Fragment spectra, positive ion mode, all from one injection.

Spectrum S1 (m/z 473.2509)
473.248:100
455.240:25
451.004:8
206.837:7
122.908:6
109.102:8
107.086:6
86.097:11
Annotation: Losses from the precursor: H2O to 455.240. Small ions: 109.102 C8H13+, 107.086 C8H11+, 86.097 C5H12N+. Possible markers: 86.097 (leucine or isoleucine immonium). No confident formula. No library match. tR 220 s.

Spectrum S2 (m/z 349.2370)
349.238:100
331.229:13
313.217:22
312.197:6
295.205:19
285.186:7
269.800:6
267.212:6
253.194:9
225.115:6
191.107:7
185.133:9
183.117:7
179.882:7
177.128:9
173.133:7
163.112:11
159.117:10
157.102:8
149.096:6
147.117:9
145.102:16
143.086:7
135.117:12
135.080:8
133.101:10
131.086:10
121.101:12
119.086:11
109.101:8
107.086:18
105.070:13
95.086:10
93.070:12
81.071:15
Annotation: [M+H]+ of C21H32O4; a weak lead is Alfadolone, CC12CC(=O)C3C(CCC4CC(O)CCC43C)C1CCC2C(=O)CO or something close to it. tR 220 s.
Peaks: 81.071 = C6H9+; 93.070 = C7H9+; 95.086 = C7H11+; 105.070 = C8H9+; 107.086 = C8H11+; 109.101 = C8H13+; 119.086 = C9H11+; 121.101 = C9H13+; 131.086 = C10H11+; 133.101 = C10H13+; 135.080 = C9H11O+; 135.117 = C10H15+; 143.086 = C11H11+; 145.102 = C11H13+; 147.117 = C11H15+; 149.096 = C10H13O+; 157.102 = C12H13+; 159.117 = C12H15+; 163.112 = C11H15O+; 173.133 = C13H17+; 177.128 = C12H17O+; 183.117 = C14H15+; 185.133 = C14H17+; 191.107 = C12H15O2+; 267.212 = C20H27+ (CH6O4 lost); 285.186 = C19H25O2+ (C2H8O2 lost); 313.217 = C21H29O2+ (2 H2O lost); 349.238 = precursor
Possible structures for C21H32O4 [M+H]+ (probability): Alfadolone, CC12CC(=O)C3C(CCC4CC(O)CCC43C)C1CCC2C(=O)CO, p=29%; CC(=O)C1(O)CCC2C3CCC4CC(O)CCC4(C)C3C(=O)CC21C, p=20%; CC(=O)C1CCC2C3CCC4CC(O)C(O)CC4(C)C3C(=O)CC12C, p=7%; none of these, p=44%

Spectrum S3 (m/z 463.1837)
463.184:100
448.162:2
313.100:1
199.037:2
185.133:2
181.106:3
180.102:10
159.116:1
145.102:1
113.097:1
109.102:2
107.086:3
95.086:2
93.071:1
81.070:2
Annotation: Tentatively Diferuloyl putrescine, COc1cc(C=CC(=O)NCCCCNC(=O)C=Cc2ccc(O)c(OC)c2)ccc1O (C24H28N2O6, [M+Na]+). A better scan would help confirm this. tR 220 s.
Peaks: 81.070 = C6H9+; 93.071 = C7H9+; 95.086 = C7H11+; 107.086 = C8H11+; 109.102 = C8H13+; 113.097 = C7H13O+; 145.102 = C11H13+; 159.116 = C12H15+; 180.102 = C10H14NO2+; 185.133 = C14H17+; 199.037 = C10H8NaO3+; 448.162 = C23H25N2NaO6+•; 463.184 = precursor
Possible structures for C24H28N2O6 [M+Na]+ (probability): Diferuloyl putrescine, COc1cc(C=CC(=O)NCCCCNC(=O)C=Cc2ccc(O)c(OC)c2)ccc1O, p=62%; COc1ccc(C=CC(=O)NCCCCNC(=O)C=Cc2ccc(OC)c(O)c2)cc1O, p=4%; none of these, p=34%

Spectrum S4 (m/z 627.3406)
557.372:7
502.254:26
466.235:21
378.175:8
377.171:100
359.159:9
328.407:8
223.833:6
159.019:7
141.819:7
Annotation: Tentative composition C33H47N4O8+. tR 224 s.
Peaks: 377.171 = C19H25N2O6+; 466.235 = C26H32N3O5+; 502.254 = C26H36N3O7+

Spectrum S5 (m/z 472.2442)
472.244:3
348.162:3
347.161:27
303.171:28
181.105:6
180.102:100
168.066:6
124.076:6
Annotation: Small ions: 168.066 C8H10NO3+, 124.076 C7H10NO+. No confident formula. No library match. tR 226 s.

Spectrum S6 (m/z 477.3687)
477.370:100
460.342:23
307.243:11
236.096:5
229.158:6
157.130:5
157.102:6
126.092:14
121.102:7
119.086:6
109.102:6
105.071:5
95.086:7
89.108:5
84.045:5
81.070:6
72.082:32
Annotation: Ion C28H49N2O4+, likely [M+H]+ of C28H48N2O4; structure open. tR 227 s.
Peaks: 72.082 = C4H10N+; 81.070 = C6H9+; 84.045 = C4H6NO+; 89.108 = C4H13N2+; 95.086 = C7H11+; 105.071 = C8H9+; 109.102 = C8H13+; 119.086 = C9H11+; 121.102 = C9H13+; 126.092 = C7H12NO+; 157.102 = C12H13+; 229.158 = C16H21O+; 460.342 = C28H46NO4+ (NH3 lost); 477.370 = precursor
Possible structures for C28H48N2O4 [M+H]+ (probability): CC(CCC(=O)NCCCCN)C1CCC2C3C(=O)C(O)C4CC(O)CCC4(C)C3CCC12C (in silico), p=11%; CC(CCC(=O)NCCCCN)C1CCC2C3C(O)CC4CC(=O)CCC4(C)C3CC(O)C12C (in silico), p=5%; none of these, p=84%

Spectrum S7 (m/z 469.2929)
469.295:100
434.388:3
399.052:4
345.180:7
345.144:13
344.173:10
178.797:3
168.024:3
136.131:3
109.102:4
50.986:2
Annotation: Ion formula C27H42NaO5+; adduct and structure open. Another ion of the same compound would help confirm this. tR 230 s.

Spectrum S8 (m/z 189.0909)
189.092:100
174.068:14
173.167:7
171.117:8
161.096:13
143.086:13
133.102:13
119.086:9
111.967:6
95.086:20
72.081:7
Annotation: Ion C12H13O2+, likely [M+H]+ of C12H12O2; structure open. tR 234 s.
Peaks: 119.086 = C9H11+ (C3H2O2 lost); 133.102 = C10H13+ (C2O2 lost); 143.086 = C11H11+ (CH2O2 lost); 161.096 = C11H13O+ (CO lost); 174.068 = C11H10O2+•; 189.092 = precursor
Possible structures for C12H12O2 [M+H]+ (probability): Trigoforin, Cc1ccc2c(C)c(C)c(=O)oc2c1, p=39%; tetracyclo[6.2.1.12,5.01,6]dodec-6-ene-9,10-dione, O=C1C(=O)C23CC1C=C2C1CCC3C1, p=10%; 3,7-dimethylnaphthalene-2,6-diol, Cc1cc2cc(O)c(C)cc2cc1O, p=8%; none of these, p=43%

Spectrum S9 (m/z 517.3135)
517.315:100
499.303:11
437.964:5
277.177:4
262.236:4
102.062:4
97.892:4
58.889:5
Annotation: Tentative composition C28H46NaO7+. A better scan would help confirm this. tR 235 s.

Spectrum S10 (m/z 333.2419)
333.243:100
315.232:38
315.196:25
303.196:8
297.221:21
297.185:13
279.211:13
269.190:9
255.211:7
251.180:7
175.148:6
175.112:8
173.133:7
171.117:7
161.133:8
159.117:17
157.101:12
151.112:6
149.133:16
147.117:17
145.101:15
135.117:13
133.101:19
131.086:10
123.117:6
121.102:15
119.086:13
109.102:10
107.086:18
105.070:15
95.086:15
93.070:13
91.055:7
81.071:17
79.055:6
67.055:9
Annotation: Ion C21H33O3+, likely [M+H]+ of C21H32O3; structure open. tR 238 s.
Peaks: 67.055 = C5H7+; 79.055 = C6H7+; 81.071 = C6H9+; 91.055 = C7H7+; 93.070 = C7H9+; 95.086 = C7H11+; 105.070 = C8H9+; 107.086 = C8H11+; 109.102 = C8H13+; 119.086 = C9H11+; 121.102 = C9H13+; 123.117 = C9H15+; 131.086 = C10H11+; 133.101 = C10H13+; 135.117 = C10H15+; 145.101 = C11H13+; 147.117 = C11H15+; 149.133 = C11H17+; 151.112 = C10H15O+; 157.101 = C12H13+; 159.117 = C12H15+; 161.133 = C12H17+; 171.117 = C13H15+; 173.133 = C13H17+; 175.112 = C12H15O+; 175.148 = C13H19+; 251.180 = C19H23+ (C2H10O3 lost); 255.211 = C19H27+ (C2H6O3 lost); 269.190 = C19H25O+ (C2H8O2 lost); 279.211 = C21H27+ (3 H2O lost); 297.221 = C21H29O+ (2 H2O lost); 303.196 = C19H27O3+ (C2H6 lost); 315.232 = C21H31O2+ (H2O lost); 333.243 = precursor
Possible structures for C21H32O3 [M+H]+ (probability): Alfaxalone, CC(=O)C1CCC2C3CCC4CC(O)CCC4(C)C3C(=O)CC12C, p=30%; CC(=O)C1=CCC2C3CCC4CC(O)C(O)CC4(C)C3CCC12C, p=13%; 21-Hydroxypregnenolone, CC12CCC(O)CC1=CCC1C2CCC2(C)C(C(=O)CO)CCC12, p=12%; CC(=O)C1CCC2C3CC(O)=C4CC(O)CCC4(C)C3CCC12C, p=8%; none of these, p=37%

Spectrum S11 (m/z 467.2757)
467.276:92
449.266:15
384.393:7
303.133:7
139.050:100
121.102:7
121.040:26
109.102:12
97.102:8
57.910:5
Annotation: Tentative composition C24H39N2O7+. A better scan would help confirm this. tR 238 s.
Peaks: 97.102 = C7H13+; 109.102 = C8H13+; 121.040 = C6H5N2O+; 121.102 = C9H13+; 139.050 = C6H7N2O2+; 449.266 = C24H37N2O6+ (H2O lost); 467.276 = precursor

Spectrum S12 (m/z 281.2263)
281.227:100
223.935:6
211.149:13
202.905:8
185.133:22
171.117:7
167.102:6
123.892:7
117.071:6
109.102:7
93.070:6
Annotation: Ion formula C21H29+; adduct and structure open. A better scan would help confirm this. tR 239 s.
Peaks: 93.070 = C7H9+; 109.102 = C8H13+; 117.071 = C9H9+; 171.117 = C13H15+; 185.133 = C14H17+ (C7H12 lost); 211.149 = C16H19+ (C5H10 lost); 281.227 = precursor

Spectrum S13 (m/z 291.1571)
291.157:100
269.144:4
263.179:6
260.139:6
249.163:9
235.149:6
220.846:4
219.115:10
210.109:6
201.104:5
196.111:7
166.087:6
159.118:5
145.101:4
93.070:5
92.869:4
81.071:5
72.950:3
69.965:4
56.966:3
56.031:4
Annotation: Tentative composition C15H24NaO4+. A better scan would help confirm this. tR 240 s.

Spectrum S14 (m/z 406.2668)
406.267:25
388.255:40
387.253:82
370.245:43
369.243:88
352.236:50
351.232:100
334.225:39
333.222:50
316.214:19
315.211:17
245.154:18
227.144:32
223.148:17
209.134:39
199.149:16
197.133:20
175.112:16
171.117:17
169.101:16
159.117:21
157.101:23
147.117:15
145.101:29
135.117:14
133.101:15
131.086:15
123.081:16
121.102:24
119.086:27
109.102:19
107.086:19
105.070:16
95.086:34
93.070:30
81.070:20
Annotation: Ion C24H37O5+, likely [M+H]+ of C24H36O5; structure open. Likely class: Steroids and steroid derivatives. The selected precursor is its M+1 isotope peak. tR 241 s.

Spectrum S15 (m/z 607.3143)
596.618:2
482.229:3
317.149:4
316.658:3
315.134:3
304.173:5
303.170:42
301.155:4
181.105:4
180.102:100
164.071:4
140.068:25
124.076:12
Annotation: Tentative composition C33H43N4O7+. tR 244 s.
Peaks: 124.076 = C7H10NO+; 164.071 = C9H10NO2+; 180.102 = C10H14NO2+; 303.170 = C17H23N2O3+

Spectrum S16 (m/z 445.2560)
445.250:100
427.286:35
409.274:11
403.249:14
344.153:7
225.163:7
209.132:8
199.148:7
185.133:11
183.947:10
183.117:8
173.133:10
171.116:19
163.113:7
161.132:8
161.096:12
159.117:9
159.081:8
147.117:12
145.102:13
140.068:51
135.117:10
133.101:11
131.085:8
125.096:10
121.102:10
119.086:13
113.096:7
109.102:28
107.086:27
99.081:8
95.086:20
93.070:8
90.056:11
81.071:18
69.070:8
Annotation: Small ions: 173.133 C13H17+, 159.117 C12H15+, 147.117 C11H15+, 145.102 C11H13+, 135.117 C10H15+, 133.101 C10H13+, 131.085 C10H11+, 125.096 C8H13O+, 121.102 C9H13+, 119.086 C9H11+, 113.096 C7H13O+, 109.102 C8H13+, 107.086 C8H11+, 99.081 C6H11O+, 95.086 C7H11+, 93.070 C7H9+, 90.056 C3H8NO2+, 81.071 C6H9+, 69.070 C5H9+. No confident formula. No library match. tR 244 s.

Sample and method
Organism: Rattus norvegicus
Acquired on: Q Exactive
Sample: material: feces; extract: methanol-water methanol-water (1:1); method: C18 reverse phase, positive mode, Q Exactive; treatment: control diet; time: time point 4; strain: Sprague Dawley; sleep: sleep deprivation; latitude and longitude as deposited: 42.06 N, 87.67 W
Data set: ONR Primary - Stool and Plasma
Tags: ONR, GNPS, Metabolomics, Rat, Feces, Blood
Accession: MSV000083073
